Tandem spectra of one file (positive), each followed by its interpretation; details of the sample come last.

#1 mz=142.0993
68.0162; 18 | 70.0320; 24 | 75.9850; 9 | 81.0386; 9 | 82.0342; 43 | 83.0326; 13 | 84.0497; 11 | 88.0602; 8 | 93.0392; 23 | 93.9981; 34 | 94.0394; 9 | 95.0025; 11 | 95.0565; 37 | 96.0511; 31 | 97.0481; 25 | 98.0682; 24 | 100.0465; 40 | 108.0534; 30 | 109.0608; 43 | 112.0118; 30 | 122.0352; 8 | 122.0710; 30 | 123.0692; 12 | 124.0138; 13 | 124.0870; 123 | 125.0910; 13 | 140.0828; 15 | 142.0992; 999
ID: By mass alone: 124.0870 C6H10N3+. Eluted at 0.3 min.

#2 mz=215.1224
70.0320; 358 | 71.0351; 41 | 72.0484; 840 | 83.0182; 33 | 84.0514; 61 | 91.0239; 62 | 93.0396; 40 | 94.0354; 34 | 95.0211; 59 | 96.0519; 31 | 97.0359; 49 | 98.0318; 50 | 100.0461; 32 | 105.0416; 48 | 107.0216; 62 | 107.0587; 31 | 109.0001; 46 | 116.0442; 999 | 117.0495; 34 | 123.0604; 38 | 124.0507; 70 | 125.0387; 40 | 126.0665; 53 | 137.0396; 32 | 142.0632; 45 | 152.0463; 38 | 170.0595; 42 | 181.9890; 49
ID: No confident match or formula. Eluted at 0.5 min.

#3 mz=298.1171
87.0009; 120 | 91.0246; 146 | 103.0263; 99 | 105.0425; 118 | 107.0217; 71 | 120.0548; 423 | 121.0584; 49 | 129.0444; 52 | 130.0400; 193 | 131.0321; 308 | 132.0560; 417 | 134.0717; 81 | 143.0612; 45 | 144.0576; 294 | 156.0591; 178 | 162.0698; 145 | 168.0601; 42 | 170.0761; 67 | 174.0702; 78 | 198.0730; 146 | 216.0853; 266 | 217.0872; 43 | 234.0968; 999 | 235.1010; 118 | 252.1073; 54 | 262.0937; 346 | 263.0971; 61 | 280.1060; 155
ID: Precursor loses H2O to 280.1060. By mass alone: 134.0717 C7H8N3+, 132.0560 C7H6N3+, 130.0400 C7H4N3+, 129.0444 C8H5N2+. Eluted at 0.6 min.

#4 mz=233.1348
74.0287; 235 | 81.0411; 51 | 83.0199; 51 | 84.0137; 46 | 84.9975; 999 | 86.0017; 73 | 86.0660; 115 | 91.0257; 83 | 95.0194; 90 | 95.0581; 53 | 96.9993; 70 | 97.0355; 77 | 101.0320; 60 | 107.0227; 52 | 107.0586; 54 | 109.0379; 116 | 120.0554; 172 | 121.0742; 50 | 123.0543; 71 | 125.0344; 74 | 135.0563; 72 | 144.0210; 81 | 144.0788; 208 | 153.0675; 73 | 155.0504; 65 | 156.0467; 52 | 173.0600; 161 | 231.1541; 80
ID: Not annotated. Eluted at 0.7 min.

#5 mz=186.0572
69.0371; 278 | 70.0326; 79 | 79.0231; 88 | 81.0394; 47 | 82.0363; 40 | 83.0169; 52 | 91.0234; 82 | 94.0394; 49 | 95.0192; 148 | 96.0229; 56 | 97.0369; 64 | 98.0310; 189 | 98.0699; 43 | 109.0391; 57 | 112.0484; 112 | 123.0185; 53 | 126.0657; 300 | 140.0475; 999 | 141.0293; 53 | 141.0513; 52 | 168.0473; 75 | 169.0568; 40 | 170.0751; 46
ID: By mass alone: 126.0657 C5H8N3O+. Eluted at 0.8 min.

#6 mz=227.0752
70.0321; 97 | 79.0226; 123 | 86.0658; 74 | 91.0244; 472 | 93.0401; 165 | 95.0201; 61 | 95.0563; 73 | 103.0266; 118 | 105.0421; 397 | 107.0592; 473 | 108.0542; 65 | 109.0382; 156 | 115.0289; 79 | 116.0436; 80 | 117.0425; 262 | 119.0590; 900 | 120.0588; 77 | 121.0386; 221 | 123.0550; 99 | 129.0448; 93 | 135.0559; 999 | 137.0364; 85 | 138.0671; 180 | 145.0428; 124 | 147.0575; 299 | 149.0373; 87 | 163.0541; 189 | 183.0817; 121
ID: No confident match or formula. Eluted at 0.9 min.

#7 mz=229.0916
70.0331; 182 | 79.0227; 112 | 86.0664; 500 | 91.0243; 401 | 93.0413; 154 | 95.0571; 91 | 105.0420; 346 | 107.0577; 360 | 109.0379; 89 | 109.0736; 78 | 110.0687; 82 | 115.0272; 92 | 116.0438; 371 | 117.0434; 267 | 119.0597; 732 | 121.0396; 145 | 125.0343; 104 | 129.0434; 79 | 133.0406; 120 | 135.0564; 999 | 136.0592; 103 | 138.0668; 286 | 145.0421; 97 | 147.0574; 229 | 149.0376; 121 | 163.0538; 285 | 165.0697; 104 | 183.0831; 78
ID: By mass alone: 125.0343 C5H5N2O2+. Eluted at 0.9 min.

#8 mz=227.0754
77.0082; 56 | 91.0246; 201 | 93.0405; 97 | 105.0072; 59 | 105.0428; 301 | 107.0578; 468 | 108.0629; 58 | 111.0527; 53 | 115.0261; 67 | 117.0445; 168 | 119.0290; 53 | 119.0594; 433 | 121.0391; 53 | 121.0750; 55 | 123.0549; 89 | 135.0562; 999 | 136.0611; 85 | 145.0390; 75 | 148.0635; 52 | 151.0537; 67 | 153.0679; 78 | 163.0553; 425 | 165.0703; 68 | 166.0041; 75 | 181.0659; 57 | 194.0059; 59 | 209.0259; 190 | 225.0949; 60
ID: By mass alone: 165.0703 C13H9+, 123.0549 C6H7N2O+. Eluted at 1.7 min.

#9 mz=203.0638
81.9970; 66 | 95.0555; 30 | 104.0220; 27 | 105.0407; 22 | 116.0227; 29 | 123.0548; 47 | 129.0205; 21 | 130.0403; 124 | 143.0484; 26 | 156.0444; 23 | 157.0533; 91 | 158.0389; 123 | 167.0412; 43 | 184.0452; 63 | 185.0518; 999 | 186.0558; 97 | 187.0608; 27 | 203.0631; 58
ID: Precursor loses H2O to 185.0518. Eluted at 2.4 min.

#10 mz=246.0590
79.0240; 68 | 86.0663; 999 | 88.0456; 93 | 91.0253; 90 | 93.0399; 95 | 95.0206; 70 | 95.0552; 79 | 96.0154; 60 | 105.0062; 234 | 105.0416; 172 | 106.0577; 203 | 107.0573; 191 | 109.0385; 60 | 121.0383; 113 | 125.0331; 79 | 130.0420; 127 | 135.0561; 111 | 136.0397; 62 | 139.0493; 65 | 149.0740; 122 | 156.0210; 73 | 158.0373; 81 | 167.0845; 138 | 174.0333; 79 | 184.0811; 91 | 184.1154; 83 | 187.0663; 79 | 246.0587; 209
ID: Unknown. Eluted at 2.6 min.

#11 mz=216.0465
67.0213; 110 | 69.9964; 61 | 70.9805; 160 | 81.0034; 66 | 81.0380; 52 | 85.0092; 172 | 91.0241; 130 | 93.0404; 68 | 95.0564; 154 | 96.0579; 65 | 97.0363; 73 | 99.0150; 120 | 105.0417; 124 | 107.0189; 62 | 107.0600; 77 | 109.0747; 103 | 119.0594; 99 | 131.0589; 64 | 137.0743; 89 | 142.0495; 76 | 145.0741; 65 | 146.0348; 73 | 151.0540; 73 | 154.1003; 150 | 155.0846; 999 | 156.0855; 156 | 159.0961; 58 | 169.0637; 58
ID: No confident match or formula. Eluted at 2.7 min.

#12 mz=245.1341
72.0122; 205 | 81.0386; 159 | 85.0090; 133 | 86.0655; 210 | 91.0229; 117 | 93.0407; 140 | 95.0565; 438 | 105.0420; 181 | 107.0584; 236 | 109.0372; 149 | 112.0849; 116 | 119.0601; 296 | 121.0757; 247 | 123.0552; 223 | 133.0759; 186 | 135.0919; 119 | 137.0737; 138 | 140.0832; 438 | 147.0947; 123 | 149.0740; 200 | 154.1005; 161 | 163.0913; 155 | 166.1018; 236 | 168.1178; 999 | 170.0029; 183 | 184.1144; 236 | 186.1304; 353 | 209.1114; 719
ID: Precursor loses 2 H2O to 209.1114. Eluted at 2.8 min.

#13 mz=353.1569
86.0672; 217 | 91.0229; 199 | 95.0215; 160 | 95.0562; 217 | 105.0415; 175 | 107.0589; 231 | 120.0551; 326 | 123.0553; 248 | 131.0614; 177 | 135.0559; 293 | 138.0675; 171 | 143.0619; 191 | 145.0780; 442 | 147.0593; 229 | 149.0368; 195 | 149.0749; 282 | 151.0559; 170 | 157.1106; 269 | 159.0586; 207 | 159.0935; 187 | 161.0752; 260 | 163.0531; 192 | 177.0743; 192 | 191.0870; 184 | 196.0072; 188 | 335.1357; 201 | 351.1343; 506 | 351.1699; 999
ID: By mass alone: 123.0553 C6H7N2O+. Eluted at 2.9 min.

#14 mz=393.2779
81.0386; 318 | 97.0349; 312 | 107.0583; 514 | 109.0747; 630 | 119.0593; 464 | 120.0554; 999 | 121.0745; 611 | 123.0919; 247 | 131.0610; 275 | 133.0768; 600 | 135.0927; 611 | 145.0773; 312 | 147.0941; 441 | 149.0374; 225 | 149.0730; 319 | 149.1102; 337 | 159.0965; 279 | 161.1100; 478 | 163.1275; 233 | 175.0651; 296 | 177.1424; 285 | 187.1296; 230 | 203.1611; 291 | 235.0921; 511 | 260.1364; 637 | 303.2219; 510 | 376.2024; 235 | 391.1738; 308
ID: By mass alone: 123.0919 C7H11N2+, 120.0554 C6H6N3+. Eluted at 3.0 min.

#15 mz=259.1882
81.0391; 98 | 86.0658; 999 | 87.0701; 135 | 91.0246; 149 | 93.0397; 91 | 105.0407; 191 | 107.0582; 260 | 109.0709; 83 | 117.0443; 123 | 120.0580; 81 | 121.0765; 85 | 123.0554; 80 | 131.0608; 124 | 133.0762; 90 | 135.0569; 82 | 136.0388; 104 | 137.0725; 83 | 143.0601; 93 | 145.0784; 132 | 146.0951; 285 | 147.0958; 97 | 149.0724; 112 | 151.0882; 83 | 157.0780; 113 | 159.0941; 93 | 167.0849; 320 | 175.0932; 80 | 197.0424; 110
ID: By mass alone: 121.0765 C7H9N2+. Eluted at 3.1 min.

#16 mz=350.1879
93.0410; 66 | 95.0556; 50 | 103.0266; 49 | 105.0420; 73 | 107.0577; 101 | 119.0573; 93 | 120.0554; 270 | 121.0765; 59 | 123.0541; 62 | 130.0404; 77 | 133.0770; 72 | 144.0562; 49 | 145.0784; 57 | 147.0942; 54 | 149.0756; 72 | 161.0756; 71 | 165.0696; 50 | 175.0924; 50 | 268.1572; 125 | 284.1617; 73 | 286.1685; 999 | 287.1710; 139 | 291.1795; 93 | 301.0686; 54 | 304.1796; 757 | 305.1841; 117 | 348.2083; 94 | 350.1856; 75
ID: By mass alone: 130.0404 C7H4N3+, 121.0765 C7H9N2+, 120.0554 C6H6N3+. Eluted at 3.2 min.

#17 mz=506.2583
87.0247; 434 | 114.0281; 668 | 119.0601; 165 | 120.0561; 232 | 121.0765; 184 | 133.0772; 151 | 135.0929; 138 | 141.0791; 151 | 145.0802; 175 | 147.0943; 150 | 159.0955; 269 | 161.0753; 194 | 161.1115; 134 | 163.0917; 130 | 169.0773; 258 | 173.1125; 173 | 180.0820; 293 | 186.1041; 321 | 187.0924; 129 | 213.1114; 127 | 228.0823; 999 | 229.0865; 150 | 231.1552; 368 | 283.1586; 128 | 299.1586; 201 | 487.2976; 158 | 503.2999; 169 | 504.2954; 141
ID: By mass alone: 121.0765 C7H9N2+, 119.0601 C7H7N2+. Eluted at 3.3 min.

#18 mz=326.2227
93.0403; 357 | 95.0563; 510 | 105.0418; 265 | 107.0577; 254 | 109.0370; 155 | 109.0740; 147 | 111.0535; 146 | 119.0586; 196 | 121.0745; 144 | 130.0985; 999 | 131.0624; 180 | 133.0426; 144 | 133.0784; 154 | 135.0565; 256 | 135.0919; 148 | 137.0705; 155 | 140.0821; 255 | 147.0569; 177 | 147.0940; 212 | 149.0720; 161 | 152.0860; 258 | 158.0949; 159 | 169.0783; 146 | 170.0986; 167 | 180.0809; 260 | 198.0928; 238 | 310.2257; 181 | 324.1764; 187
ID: By mass alone: 140.0821 C6H10N3O+, 137.0705 C7H9N2O+, 135.0919 C8H11N2+. Eluted at 3.5 min.

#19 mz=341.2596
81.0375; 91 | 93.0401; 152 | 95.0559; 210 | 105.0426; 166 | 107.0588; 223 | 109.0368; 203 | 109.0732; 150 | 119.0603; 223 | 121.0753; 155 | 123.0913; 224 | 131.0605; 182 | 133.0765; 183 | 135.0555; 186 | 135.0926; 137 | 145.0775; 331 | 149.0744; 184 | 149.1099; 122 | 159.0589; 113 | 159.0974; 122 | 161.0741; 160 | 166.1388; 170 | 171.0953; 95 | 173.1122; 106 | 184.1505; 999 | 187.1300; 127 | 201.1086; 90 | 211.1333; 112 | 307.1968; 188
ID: By mass alone: 133.0765 C8H9N2+, 131.0605 C8H7N2+, 123.0913 C7H11N2+, 119.0603 C7H7N2+. Eluted at 3.6 min.

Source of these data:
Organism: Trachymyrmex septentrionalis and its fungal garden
Acquired on: impact HD
Study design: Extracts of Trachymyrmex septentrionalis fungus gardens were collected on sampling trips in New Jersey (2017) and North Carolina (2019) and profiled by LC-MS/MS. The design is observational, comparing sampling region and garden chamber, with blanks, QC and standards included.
Sample metadata: extract: dichloromethane:methanol 2:1; chamber: top; material: fungus garden; latitude and longitude as deposited: 34.92 N, 79.35 W
Study: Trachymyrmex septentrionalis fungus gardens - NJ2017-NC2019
